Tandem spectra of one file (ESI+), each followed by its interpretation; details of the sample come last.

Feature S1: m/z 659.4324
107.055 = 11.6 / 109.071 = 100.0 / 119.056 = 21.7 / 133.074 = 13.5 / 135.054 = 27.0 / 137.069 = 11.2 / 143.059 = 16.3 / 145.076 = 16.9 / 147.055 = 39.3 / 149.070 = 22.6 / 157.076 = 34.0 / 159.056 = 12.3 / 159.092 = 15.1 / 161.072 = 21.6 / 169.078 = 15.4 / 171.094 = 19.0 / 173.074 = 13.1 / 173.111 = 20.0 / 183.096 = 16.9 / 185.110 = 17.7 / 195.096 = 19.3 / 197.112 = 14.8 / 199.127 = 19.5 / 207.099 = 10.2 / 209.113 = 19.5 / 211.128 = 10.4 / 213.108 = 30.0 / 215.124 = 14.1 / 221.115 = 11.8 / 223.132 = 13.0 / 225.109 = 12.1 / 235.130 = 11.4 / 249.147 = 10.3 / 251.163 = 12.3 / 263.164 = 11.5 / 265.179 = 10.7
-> Tentative composition C42H59O6+. Another ion of the same compound would help confirm this. Much of the strong signal is not assigned to this ion. Eluted at 6.7 min.

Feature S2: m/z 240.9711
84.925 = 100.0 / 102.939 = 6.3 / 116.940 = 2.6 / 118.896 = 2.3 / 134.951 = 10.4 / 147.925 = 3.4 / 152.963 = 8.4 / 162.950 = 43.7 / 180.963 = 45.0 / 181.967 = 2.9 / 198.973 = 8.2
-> Likely inorganic or metal-containing ion. Eluted at 0.3 min.

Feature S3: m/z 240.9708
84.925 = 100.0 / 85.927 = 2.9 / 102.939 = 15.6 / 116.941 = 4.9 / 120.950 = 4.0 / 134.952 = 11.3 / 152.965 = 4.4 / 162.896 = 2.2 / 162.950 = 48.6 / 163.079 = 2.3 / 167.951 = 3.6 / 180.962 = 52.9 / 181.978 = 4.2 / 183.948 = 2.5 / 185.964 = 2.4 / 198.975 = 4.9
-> Likely inorganic or metal-containing ion. Eluted at 0.3 min.

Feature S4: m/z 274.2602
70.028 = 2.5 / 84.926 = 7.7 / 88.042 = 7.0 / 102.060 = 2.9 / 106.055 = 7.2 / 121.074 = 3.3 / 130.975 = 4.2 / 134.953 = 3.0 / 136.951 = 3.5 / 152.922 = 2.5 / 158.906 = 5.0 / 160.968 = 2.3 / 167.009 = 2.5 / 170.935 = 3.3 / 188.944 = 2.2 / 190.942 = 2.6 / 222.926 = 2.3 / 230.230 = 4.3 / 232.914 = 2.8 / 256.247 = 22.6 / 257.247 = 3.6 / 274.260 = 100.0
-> Losses from the precursor: H2O to 256.247. By mass alone: 70.028 C3H4NO+. Eluted at 3.6 min.

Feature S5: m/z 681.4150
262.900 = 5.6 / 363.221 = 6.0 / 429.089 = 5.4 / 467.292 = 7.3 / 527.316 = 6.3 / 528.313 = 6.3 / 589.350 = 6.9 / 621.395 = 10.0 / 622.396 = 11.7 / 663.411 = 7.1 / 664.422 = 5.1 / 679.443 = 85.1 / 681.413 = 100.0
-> Ion formula C42H58NaO6+; adduct and structure open. A better scan would help confirm this. Eluted at 6.8 min.

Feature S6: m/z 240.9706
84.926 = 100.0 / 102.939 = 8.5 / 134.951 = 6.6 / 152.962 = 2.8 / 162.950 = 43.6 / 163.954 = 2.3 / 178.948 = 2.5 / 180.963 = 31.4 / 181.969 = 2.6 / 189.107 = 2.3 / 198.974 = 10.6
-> Likely inorganic or metal-containing ion. Eluted at 0.3 min.

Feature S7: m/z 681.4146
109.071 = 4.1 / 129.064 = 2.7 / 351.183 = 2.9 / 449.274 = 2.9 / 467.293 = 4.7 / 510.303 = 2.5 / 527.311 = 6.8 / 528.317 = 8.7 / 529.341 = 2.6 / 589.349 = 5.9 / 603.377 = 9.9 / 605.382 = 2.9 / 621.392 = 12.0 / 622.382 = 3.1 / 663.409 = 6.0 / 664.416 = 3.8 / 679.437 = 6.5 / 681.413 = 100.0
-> Likely Fucoxanthin, CC(=O)OC1CC(C)(C)C(=C=CC(C)=CC=CC(C)=CC=CC=C(C)C=CC=C(C)C(=O)CC23OC2(C)CC(O)CC3(C)C)C(C)(O)C1 (C42H58O6, [M+Na]+). Likely class: Prenol lipids. A better scan would help confirm this. Eluted at 6.8 min.
Fragment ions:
- 681.413 C42H58NaO6+ precursor
- 621.392 C40H54NaO4+ (C2H4O2 lost)
- 603.377 C40H52NaO3+ (C2H6O3 lost)
- 529.341 C37H46NaO+
- 351.183 C19H27O6+
Candidates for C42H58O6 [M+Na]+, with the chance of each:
- Fucoxanthin, CC(=O)OC1CC(C)(C)C(=C=CC(C)=CC=CC(C)=CC=CC=C(C)C=CC=C(C)C(=O)CC23OC2(C)CC(O)CC3(C)C)C(C)(O)C1 75%
- CC(=O)OC1CC(C)(C)C2(C=CC(C)=CC=CC(C)=CC=CC=C(C)C=CC=C(C)C(=O)CC34OC3(C)CC(O)CC4(C)C)OC2(C)C1 3%
- something else 22%

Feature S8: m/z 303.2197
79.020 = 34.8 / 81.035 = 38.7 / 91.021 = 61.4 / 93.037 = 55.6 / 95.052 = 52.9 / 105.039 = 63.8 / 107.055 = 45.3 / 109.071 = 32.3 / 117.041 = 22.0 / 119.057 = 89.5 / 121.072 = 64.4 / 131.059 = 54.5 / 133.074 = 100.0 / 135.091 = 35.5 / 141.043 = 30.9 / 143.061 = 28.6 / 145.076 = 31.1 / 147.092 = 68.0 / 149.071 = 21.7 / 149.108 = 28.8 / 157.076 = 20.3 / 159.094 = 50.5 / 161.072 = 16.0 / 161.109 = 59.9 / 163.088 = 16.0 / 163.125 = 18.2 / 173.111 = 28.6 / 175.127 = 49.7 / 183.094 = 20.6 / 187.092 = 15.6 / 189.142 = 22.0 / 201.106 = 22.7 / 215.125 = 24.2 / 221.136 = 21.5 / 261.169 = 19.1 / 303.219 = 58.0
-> Losses from the precursor: C3H6 to 261.169. Eluted at 6.3 min.

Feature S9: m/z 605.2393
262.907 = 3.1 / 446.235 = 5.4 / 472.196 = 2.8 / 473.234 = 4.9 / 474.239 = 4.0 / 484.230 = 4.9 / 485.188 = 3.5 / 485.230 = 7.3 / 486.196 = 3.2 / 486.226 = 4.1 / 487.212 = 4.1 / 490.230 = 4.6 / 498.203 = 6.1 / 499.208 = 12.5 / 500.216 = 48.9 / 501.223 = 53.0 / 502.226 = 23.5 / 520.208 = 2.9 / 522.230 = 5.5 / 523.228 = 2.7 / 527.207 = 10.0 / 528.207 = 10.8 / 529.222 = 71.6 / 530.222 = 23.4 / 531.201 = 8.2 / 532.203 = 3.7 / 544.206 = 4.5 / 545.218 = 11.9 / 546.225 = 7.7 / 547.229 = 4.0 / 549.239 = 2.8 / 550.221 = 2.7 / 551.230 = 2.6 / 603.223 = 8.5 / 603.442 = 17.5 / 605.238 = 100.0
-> Tentatively C=Cc1c(C)c2cc3nc(c4c5[nH]c(cc6nc(cc1[nH]2)C(C)=C6CC)c(C)c5C(=O)C4(O)C(=O)OC)C(C=CC(=O)O)=C3C (C35H32N4O6, [M+H]+). Eluted at 6.7 min.
Fragment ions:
- 605.238 C35H33N4O6+ precursor
- 547.229 C33H31N4O4+ (C2H2O2 lost)
- 545.218 C33H29N4O4+ (C2H4O2 lost)
- 531.201 C32H27N4O4+ (C3H6O2 lost)
- 529.222 C33H29N4O3+ (C2H4O3 lost)
- 527.207 C33H27N4O3+ (C2H6O3 lost)
- 522.230 C33H32NO5+ (C2HN3O lost)
- 520.208 C33H30NO5+ (C2H3N3O lost)
- 500.216 C29H30N3O5+
- 499.208 C31H31O6+
- 485.188 C32H25N2O3+
- 484.230 C34H30NO2+
- 474.239 C33H32NO2+
Candidates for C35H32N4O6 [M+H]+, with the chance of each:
- C=Cc1c(C)c2cc3nc(c4c5[nH]c(cc6nc(cc1[nH]2)C(C)=C6CC)c(C)c5C(=O)C4(O)C(=O)OC)C(C=CC(=O)O)=C3C 52%
- something else 48%

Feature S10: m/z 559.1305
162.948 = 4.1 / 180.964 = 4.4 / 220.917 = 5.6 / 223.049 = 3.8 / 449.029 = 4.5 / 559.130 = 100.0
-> Tentative composition C21H33BrN2NaO9+. Eluted at 2.9 min.
Fragment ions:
- 559.130 C21H33BrN2NaO9+ precursor
- 180.964 C8H6Br+

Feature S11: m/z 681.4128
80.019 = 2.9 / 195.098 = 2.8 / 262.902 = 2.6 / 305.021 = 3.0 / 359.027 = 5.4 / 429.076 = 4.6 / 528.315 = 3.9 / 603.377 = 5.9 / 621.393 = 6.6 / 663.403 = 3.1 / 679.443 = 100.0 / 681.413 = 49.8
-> Tentative composition C42H58NaO6+. A better scan would help confirm this. Eluted at 6.9 min.

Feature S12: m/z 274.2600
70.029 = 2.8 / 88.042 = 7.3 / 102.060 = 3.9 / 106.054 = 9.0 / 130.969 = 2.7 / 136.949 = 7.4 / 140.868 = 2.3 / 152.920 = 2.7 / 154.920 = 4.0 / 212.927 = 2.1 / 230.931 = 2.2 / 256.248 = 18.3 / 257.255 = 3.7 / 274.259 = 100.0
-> Losses from the precursor: H2O to 256.248. By mass alone: 70.029 C3H4NO+. Eluted at 3.5 min.

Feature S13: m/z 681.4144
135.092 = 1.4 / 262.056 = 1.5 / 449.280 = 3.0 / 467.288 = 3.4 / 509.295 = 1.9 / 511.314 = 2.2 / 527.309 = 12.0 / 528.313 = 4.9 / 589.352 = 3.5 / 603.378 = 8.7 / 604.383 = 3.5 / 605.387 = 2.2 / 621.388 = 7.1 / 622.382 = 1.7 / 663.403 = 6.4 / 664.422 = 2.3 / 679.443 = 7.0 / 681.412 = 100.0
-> Likely Fucoxanthin, CC(=O)OC1CC(C)(C)C(=C=CC(C)=CC=CC(C)=CC=CC=C(C)C=CC=C(C)C(=O)CC23OC2(C)CC(O)CC3(C)C)C(C)(O)C1 (C42H58O6, [M+Na]+). Likely class: Prenol lipids. A better scan would help confirm this. Eluted at 6.8 min.
Fragment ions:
- 681.412 C42H58NaO6+ precursor
- 663.403 C42H56NaO5+ (H2O lost)
- 621.388 C40H54NaO4+ (C2H4O2 lost)
- 605.387 C38H53O6+ (C4H5Na lost)
- 527.309 C33H44NaO4+
- 511.314 C33H44NaO3+
- 467.288 C31H40NaO2+
Candidates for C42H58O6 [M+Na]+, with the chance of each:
- Fucoxanthin, CC(=O)OC1CC(C)(C)C(=C=CC(C)=CC=CC(C)=CC=CC=C(C)C=CC=C(C)C(=O)CC23OC2(C)CC(O)CC3(C)C)C(C)(O)C1 73%
- CC(=O)OC1CC(C)(C)C2(C=CC(C)=CC=CC(C)=CC=CC=C(C)C=CC=C(C)C(=O)CC34OC3(C)CC(O)CC4(C)C)OC2(C)C1 3%
- something else 24%

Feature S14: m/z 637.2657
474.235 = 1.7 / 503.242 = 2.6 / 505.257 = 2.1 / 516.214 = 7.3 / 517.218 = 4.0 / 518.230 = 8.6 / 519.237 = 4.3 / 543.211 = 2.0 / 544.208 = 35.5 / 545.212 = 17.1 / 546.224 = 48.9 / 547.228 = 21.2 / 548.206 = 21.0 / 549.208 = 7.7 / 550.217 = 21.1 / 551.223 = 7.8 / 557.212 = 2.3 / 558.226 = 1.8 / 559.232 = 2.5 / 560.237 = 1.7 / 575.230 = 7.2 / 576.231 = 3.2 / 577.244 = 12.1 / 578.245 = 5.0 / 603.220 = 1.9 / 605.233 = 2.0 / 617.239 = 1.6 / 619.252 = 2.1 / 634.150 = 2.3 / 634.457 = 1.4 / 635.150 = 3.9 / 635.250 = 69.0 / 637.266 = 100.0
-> Candidate ion formulas, none certain: C35H41O11+ (94% of fragment height); C28H46O14P+ (97% of fragment height); C33H42NaO11+ (97% of fragment height). Eluted at 6.7 min.

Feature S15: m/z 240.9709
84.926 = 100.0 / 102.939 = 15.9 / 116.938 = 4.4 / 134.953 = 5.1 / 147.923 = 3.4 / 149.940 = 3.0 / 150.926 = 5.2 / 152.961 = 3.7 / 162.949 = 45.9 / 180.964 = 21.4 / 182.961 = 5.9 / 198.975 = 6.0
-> Likely inorganic or metal-containing ion. Eluted at 0.4 min.

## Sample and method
Organism listed for the study: Rivulariaceae
Instrument: maXis
Method: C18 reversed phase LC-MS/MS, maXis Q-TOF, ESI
Study: Cyanobacteria extracts and fractions - LC-MSMS
Keywords: Rivulariaceae, Cyanobacteria
MassIVE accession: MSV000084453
